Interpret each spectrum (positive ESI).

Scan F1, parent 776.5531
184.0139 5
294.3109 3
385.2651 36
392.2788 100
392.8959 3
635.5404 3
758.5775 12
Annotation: Ion formula probably C45H79NO7P+. A better scan would help confirm this. Estimated probability 0.76. tR 3485 s.
Peak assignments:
392.2788 C23H38NO4+

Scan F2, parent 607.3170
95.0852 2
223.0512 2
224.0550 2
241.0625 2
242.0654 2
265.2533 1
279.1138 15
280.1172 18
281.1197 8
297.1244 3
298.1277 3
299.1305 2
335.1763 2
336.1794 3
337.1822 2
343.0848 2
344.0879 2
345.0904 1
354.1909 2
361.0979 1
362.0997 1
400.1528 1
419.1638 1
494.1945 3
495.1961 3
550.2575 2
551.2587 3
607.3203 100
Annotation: Ion formula probably C33H51O6P2+. The selected precursor is its M+2 isotope peak. tR 3486 s.

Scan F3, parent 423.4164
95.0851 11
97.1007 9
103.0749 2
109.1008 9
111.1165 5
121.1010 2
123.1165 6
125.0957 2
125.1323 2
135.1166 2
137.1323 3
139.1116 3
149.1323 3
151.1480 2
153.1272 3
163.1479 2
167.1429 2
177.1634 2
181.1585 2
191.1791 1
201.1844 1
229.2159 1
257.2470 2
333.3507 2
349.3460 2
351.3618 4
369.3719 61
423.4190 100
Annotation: Ranked ion formulas (unconfirmed): C28H55O2+ (100% of fragment height). Assuming C28H55O2+: fragment formulas: 369.3719 C24H49O2+, 351.3618 C24H47O+, 153.1272 C10H17O+, 149.1323 C11H17+, 139.1116 C9H15O+, 137.1323 C10H17+, 123.1165 C9H15+, 111.1165 C8H15+, 109.1008 C8H13+, 97.1007 C7H13+, 95.0851 C7H11+. tR 3489 s.

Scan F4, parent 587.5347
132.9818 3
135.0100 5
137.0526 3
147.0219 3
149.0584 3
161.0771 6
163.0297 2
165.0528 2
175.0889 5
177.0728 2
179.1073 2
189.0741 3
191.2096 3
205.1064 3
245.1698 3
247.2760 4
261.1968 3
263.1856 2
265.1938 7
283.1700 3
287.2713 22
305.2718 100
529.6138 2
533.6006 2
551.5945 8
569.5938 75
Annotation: Ion formula probably C39H71O3+. A better scan would help confirm this. Some main peaks are unassigned, so the spectrum may be mixed. tR 3490 s.

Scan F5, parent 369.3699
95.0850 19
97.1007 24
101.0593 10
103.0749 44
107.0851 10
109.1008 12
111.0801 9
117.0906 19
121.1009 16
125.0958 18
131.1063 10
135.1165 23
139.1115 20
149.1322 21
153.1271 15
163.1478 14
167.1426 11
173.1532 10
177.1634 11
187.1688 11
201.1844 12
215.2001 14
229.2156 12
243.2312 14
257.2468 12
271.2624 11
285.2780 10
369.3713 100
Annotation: Ion formula probably C24H49O2+. Likely class: Fatty Acyls. Estimated probability 0.89. tR 3491 s.
Peak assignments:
95.0850 C7H11+
97.1007 C7H13+
101.0593 C5H9O2+
103.0749 C5H11O2+
107.0851 C8H11+
109.1008 C8H13+
111.0801 C7H11O+
117.0906 C6H13O2+
121.1009 C9H13+
125.0958 C8H13O+
131.1063 C7H15O2+
135.1165 C10H15+
139.1115 C9H15O+
149.1322 C11H17+
153.1271 C10H17O+
163.1478 C12H19+
167.1426 C11H19O+
173.1532 C10H21O2+
177.1634 C13H21+
187.1688 C11H23O2+
201.1844 C12H25O2+
215.2001 C13H27O2+
229.2156 C14H29O2+
243.2312 C15H31O2+
257.2468 C16H33O2+
271.2624 C17H35O2+
285.2780 C18H37O2+
369.3713 C24H49O2+ (precursor)

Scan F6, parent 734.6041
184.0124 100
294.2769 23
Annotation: Ion formula probably C41H85NO7P+. A better scan would help confirm this. Estimated probability 0.70. tR 3493 s.

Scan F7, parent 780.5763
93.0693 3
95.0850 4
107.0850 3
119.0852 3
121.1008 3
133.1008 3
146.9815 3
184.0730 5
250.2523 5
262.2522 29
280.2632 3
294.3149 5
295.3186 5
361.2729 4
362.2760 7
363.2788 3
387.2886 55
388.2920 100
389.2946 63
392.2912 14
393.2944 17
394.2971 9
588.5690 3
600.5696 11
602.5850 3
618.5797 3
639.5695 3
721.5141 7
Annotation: Ion formula probably C45H81NO7P+. The selected precursor is its M+2 isotope peak. Estimated probability 0.81. tR 3509 s.

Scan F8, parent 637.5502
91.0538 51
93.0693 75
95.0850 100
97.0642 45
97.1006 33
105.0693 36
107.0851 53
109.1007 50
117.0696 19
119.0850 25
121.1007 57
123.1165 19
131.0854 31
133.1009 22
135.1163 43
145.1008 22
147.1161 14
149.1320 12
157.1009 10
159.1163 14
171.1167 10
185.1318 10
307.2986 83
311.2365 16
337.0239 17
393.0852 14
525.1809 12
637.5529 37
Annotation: Ion formula probably C43H73O3+. tR 3513 s.
Peak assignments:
91.0538 C7H7+
93.0693 C7H9+
95.0850 C7H11+
97.0642 C6H9O+
97.1006 C7H13+
105.0693 C8H9+
107.0851 C8H11+
109.1007 C8H13+
117.0696 C9H9+
119.0850 C9H11+
121.1007 C9H13+
123.1165 C9H15+
131.0854 C10H11+
133.1009 C10H13+
135.1163 C10H15+
145.1008 C11H13+
147.1161 C11H15+
149.1320 C11H17+
157.1009 C12H13+
159.1163 C12H15+
171.1167 C13H15+
185.1318 C14H17+
307.2986 C21H39O+
311.2365 C22H31O+
637.5529 C43H73O3+ (precursor)

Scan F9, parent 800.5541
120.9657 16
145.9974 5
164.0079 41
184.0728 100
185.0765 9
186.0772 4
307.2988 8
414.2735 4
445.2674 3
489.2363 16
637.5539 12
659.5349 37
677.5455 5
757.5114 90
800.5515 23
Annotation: Ion formula probably C45H80NNaO7P+. Estimated probability 0.74. tR 3520 s.
Peak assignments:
145.9974 C2H6NNaO3P+
164.0079 C2H8NNaO4P+
307.2988 C21H39O+
489.2363 C25H39NaO6P+
659.5349 C43H72NaO3+
757.5114 C43H75NaO7P+
800.5515 C45H80NNaO7P+ (precursor)

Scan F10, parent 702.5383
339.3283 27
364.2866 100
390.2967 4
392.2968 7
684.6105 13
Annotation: Ion formula probably C39H77NO7P+. A better scan would help confirm this. Estimated probability 0.72. tR 3522 s.

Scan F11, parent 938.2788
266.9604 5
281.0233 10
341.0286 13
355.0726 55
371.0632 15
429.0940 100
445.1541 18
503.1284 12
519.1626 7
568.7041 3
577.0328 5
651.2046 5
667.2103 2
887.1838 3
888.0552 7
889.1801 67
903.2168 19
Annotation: Likely siloxane background ion. A better scan would help confirm this. Estimated probability 0.93. tR 3523 s.

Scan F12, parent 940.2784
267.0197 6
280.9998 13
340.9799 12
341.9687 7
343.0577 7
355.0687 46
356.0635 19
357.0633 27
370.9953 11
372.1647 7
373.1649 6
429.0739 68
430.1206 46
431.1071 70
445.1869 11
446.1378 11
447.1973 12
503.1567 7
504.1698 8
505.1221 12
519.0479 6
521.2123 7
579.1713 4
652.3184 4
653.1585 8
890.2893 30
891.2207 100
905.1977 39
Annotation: Likely siloxane background ion. A better scan would help confirm this. Estimated probability 0.93. tR 3524 s.

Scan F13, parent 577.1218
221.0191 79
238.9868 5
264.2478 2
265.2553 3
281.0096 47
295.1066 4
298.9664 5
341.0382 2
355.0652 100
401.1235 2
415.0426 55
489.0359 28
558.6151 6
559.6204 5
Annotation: Likely siloxane background ion. A better scan would help confirm this. Estimated probability 0.93. tR 3524 s.

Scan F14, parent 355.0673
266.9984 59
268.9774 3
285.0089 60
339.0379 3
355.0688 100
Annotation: Likely siloxane background ion. Estimated probability 0.95. tR 3525 s.

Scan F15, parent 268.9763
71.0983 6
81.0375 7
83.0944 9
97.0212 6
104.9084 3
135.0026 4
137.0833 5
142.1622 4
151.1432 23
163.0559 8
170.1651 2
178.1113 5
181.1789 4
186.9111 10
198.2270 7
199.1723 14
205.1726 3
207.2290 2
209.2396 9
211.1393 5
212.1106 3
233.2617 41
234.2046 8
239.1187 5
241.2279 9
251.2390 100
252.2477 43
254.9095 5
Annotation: Likely inorganic or metal-containing ion. A better scan would help confirm this. Estimated probability 0.78. tR 3526 s.

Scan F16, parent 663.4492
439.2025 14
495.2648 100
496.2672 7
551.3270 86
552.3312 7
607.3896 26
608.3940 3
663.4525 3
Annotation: Likely Tris(2,4-di-tert-butylphenyl)phosphate, CC(C)(C)c1ccc(OP(=O)(Oc2ccc(C(C)(C)C)cc2C(C)(C)C)Oc2ccc(C(C)(C)C)cc2C(C)(C)C)c(C(C)(C)C)c1 (C42H63O4P, [M+H]+). Likely class: Organic phosphoric acids and derivatives. Estimated probability 0.83. tR 3526 s.
Peak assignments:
439.2025 C26H32O4P+
495.2648 C30H40O4P+
551.3270 C34H48O4P+
607.3896 C38H56O4P+
663.4525 C42H64O4P+ (precursor)
Ranked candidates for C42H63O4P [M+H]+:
83% Tris(2,4-di-tert-butylphenyl)phosphate, CC(C)(C)c1ccc(OP(=O)(Oc2ccc(C(C)(C)C)cc2C(C)(C)C)Oc2ccc(C(C)(C)C)cc2C(C)(C)C)c(C(C)(C)C)c1
17% none of these

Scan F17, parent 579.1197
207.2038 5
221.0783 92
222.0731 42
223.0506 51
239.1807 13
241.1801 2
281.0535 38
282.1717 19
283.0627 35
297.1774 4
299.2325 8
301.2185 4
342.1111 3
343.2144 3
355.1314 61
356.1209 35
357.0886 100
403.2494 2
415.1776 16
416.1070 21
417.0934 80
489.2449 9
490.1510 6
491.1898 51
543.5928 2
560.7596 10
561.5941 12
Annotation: Likely siloxane background ion. A better scan would help confirm this. Estimated probability 0.93. tR 3527 s.

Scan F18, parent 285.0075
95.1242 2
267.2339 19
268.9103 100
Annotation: Likely siloxane background ion. A better scan would help confirm this. Estimated probability 0.93. tR 3529 s.

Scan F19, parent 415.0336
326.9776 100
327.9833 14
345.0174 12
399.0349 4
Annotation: Likely inorganic or metal-containing ion. A better scan would help confirm this. Estimated probability 0.78. tR 3530 s.

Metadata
Species: Homo sapiens
Mass spectrometer: LTQ Orbitrap Velos
Study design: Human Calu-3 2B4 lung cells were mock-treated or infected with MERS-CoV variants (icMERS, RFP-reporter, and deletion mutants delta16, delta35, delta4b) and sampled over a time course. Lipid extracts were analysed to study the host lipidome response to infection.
Method: lipidomics, positive mode
Time: 7 hours
Treatment: mock infection
Material: Calu-3 2B4 cells
Title: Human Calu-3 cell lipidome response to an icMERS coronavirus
